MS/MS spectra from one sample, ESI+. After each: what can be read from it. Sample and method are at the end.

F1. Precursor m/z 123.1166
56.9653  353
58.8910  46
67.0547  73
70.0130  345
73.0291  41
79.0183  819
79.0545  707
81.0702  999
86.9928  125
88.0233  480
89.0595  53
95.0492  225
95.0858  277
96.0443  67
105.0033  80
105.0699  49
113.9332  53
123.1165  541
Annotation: Best ion formula, uncertain: C9H15+. This scan alone may not settle the call. Observed at 6.6 min.

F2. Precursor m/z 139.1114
55.0548  43 = C4H7+
56.9655  191
69.0340  33
69.0704  155 = C5H9+
79.0546  75 = C6H7+
81.0703  116 = C6H9+
83.0495  417 = C5H7O+
83.0860  30
84.9600  999
91.0541  21
93.0699  220 = C7H9+
95.0494  30
95.0855  137 = C7H11+
97.0651  81 = C6H9O+
98.9617  34
102.9706  45
111.0800  33
116.9722  36
121.0079  29
121.0283  98
121.1009  230 = C9H13+
139.1112  380 = C9H15O+ (precursor)
Annotation: Ion formula C9H15O+; adduct and structure open. Estimated probability 1.00. Observed at 6.6 min.
Candidates for C9H14O [M+H]+, with the chance of each: Trans,cis-2,6-Nonadienal, CCC=CCCC=CC=O, p=14%; 7-methyloct-6-en-1-yn-3-ol, C#CC(O)CCC=C(C)C, p=5%; CC(C)C1C=CC(=O)CC1, p=5%; not listed, p=76%

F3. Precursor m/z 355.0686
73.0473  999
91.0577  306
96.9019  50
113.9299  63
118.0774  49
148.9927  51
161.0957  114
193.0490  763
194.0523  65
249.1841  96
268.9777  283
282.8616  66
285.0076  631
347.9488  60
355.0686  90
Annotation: Likely siloxane background ion. This scan alone may not settle the call. Estimated probability 0.93. Observed at 6.6 min.

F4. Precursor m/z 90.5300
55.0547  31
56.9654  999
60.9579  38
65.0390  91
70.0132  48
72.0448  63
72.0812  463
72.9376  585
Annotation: No confident match or formula. Observed at 6.7 min.

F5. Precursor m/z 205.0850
57.0705  93 = C4H9+
87.0442  185 = C4H7O2+
109.1014  26
113.9637  74
128.9507  26
135.9452  21
141.9591  31
149.0230  999 = C8H5O3+
163.9402  166
187.1112  21
Annotation: Tentatively Monobutyl phthalate, CCCCOC(=O)c1ccccc1C(=O)O (C12H14O4, [M+H-H2O]+). Estimated probability 0.65. Observed at 6.7 min.
Candidates for C12H14O4 [M+H-H2O]+, with the chance of each: Monobutyl phthalate, CCCCOC(=O)c1ccccc1C(=O)O, p=65%; not listed, p=35%

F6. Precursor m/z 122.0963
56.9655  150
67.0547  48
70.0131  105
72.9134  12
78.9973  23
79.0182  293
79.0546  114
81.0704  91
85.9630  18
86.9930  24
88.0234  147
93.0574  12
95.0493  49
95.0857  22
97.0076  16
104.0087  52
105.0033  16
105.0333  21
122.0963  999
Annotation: Ion formula C8H12N+; adduct and structure open. This scan alone may not settle the call. Observed at 6.7 min.

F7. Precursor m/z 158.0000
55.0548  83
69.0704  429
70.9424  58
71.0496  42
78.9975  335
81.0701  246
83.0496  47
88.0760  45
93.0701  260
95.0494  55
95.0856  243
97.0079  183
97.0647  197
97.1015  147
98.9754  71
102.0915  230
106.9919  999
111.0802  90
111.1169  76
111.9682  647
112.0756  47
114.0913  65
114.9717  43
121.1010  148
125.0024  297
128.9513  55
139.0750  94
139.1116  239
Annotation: No annotation. Observed at 6.7 min.

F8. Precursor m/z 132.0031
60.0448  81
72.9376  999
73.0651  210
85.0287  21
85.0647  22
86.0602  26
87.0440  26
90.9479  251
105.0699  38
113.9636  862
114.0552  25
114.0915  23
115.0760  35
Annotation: Unassigned. Observed at 6.7 min.

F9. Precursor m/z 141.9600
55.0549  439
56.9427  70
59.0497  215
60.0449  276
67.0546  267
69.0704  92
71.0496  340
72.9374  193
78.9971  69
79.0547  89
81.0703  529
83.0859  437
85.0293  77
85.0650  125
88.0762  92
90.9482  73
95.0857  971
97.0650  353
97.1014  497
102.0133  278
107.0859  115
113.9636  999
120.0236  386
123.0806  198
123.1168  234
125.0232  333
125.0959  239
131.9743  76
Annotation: Unknown. Observed at 6.7 min.

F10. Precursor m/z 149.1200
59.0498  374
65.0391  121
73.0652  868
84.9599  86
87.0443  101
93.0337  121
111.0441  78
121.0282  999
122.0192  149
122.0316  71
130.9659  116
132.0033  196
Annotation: Not annotated. Observed at 6.7 min.

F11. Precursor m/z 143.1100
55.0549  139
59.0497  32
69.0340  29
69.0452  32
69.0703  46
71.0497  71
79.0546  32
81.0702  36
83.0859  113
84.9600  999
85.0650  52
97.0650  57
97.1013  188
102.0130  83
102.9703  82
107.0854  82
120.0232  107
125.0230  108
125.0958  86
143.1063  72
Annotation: Unassigned. Observed at 6.7 min.

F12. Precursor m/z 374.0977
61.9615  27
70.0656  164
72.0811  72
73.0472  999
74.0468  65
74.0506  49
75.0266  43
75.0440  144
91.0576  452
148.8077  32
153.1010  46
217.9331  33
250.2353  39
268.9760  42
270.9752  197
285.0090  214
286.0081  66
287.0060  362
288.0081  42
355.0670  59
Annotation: Likely metal adduct ion. Estimated probability 0.53. Observed at 6.7 min.

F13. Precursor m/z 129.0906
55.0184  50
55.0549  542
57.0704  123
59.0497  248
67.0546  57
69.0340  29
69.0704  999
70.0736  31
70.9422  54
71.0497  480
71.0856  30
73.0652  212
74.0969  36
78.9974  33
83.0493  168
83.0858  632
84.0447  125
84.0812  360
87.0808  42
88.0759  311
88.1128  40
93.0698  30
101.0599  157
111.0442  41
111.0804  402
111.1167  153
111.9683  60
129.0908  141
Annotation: Losses from the precursor: H2O to 111.0804, CH2O2 to 83.0858, C2H6O to 83.0493, C2H4O2 to 69.0704. Low-mass fragments fit 111.0804 C7H11O+, 101.0599 C5H9O2+, 88.0759 C4H10NO+, 84.0812 C5H10N+, 84.0447 C4H6NO+, 83.0858 C6H11+, 83.0493 C5H7O+, 73.0652 C4H9O+, 71.0497 C4H7O+, 69.0704 C5H9+, 67.0546 C5H7+, 59.0497 C3H7O+, 57.0704 C4H9+, 55.0549 C4H7+, 55.0184 C3H3O+. Commonly read as 84.0812 (lysine or pipecolate immonium), though other structures fit. Observed at 6.8 min.

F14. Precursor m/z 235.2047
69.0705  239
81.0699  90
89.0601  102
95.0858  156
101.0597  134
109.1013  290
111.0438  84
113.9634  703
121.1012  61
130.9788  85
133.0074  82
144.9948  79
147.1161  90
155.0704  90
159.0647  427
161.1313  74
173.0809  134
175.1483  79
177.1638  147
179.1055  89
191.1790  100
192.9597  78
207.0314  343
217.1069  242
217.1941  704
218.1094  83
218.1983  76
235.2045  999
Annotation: Best ion formula, uncertain: C16H27O+. Observed at 6.8 min.

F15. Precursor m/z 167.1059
67.0546  94 = C5H7+
69.0339  36
79.0544  48 = C6H7+
81.0701  436 = C6H9+
82.0254  36
91.0545  84 = C7H7+
93.0701  702 = C7H9+
95.0857  294 = C7H11+
96.9613  42
99.0444  69 = C5H7O2+
105.0703  66 = C8H9+
107.0855  999 = C8H11+
109.0647  345 = C7H9O+
109.1012  451 = C8H13+
111.0437  70 = C6H7O2+
111.0806  79 = C7H11O+
114.9715  45
116.9010  37
123.0802  222 = C8H11O+
123.1164  528 = C9H15+
128.9505  300
133.1008  577
151.1115  283
Annotation: Likely formula C10H14O2 ([M+H]+, ion C10H15O2+). Estimated probability 0.76. Observed at 6.8 min.
Candidates for C10H14O2 [M+H]+, with the chance of each: Nepetalactone, CC1=COC(=O)C2C(C)CCC12, p=7%; Wine lactone, CC1=CC2OC(=O)C(C)C2CC1, p=4%; not listed, p=89%

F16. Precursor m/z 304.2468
69.0704  899 = C5H9+
111.1168  999 = C8H15+
112.1204  77
137.0596  175 = C8H9O2+
138.0632  79
199.1687  26
253.8805  23
Annotation: [M+NH4]+ of C16H30O4, probably 2,2,4-Trimethyl-1,3-pentadienol diisobutyrate, CC(C)C(=O)OCC(C)(C)C(OC(=O)C(C)C)C(C)C. Likely class: Carboxylic acids and derivatives. Estimated probability 0.89. Observed at 6.8 min.
Candidates for C16H30O4 [M+NH4]+, with the chance of each: 2,2,4-Trimethyl-1,3-pentadienol diisobutyrate, CC(C)C(=O)OCC(C)(C)C(OC(=O)C(C)C)C(C)C, p=89%; not listed, p=11%

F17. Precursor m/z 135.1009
59.0498  28
73.0652  999 = C4H9O+ (*CCOCC)
81.0701  25
89.0598  177 = C4H9O2+
107.0494  37
115.9379  20
Annotation: [M+H]+ of C6H14O3, probably 2-(2-Ethoxyethoxy)ethanol, CCOCCOCCO. Likely class: Organooxygen compounds. Estimated probability 0.80. Observed at 6.8 min.
Candidates for C6H14O3 [M+H]+, with the chance of each: 2-(2-Ethoxyethoxy)ethanol, CCOCCOCCO, p=80%; not listed, p=20%

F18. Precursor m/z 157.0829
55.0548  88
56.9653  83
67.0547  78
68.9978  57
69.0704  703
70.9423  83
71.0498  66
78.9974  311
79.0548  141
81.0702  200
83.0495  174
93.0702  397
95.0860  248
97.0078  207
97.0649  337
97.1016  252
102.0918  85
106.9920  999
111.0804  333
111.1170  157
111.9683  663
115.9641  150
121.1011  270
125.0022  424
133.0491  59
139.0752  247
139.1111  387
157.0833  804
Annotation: Best ion formula, uncertain: C6H14NaO3+. Another ion of the same compound would help confirm this. Much of the strong signal is not assigned to this ion. Observed at 6.8 min.

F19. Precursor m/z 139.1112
55.0549  37
56.9655  170
67.0549  41 = C5H7+
69.0340  44 = C4H5O+
69.0705  252 = C5H9+
72.9151  22
79.0546  125 = C6H7+
81.0703  180 = C6H9+
83.0496  630 = C5H7O+
83.0859  55 = C6H11+
84.0528  26
84.9601  999
93.0701  445 = C7H9+
95.0496  42 = C6H7O+
95.0859  157 = C7H11+
97.0649  184 = C6H9O+
98.9616  39
102.9702  42
116.9724  46
121.0283  218
121.0643  34
121.1011  322 = C9H13+
139.1114  636 = C9H15O+ (precursor)
Annotation: Ion formula C9H15O+; adduct and structure open. Estimated probability 1.00. Observed at 6.8 min.
Candidates for C9H14O [M+H]+, with the chance of each: Trans,cis-2,6-Nonadienal, CCC=CCCC=CC=O, p=14%; 7-methyloct-6-en-1-yn-3-ol, C#CC(O)CCC=C(C)C, p=5%; CC(C)C1C=CC(=O)CC1, p=5%; not listed, p=76%

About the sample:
Organisms in the study include: Bacteria, Fungi
Instrument: Q Exactive Plus
Sample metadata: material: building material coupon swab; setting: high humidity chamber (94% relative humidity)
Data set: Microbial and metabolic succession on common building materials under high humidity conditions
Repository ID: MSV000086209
